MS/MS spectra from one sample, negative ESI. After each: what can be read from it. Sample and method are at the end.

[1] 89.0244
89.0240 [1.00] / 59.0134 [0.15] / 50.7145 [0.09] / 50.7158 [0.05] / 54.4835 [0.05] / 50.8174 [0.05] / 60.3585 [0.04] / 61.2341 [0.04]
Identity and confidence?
Ion formula C3H5O3-; adduct and structure open. This scan alone may not settle the call. Elutes at 12.9 min. CE 35.

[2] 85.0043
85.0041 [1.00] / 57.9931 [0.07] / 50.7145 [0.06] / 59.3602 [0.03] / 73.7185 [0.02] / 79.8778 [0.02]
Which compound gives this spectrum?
Ion C2HN2O2-, likely [M-H]- of C2H2N2O2; structure open. Elutes at 13.0 min. CE 35.

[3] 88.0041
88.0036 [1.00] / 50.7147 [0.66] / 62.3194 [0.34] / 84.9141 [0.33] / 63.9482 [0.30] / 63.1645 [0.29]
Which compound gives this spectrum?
Ion formula C2H2NO3-; adduct and structure open. This scan alone may not settle the call. Some main peaks are unassigned, so the spectrum may be mixed. Elutes at 13.0 min. CE 35.

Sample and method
Source: Homo sapiens
Acquired on: Thermo Orbitrap Fusion Lumos Tribrid
Run details: method: HILIC negative mode; clinical group: leukemia; material: pre-infusion CD19 CAR-T cells; sample source: CAR-T cells; outcome: Long term responders
Study: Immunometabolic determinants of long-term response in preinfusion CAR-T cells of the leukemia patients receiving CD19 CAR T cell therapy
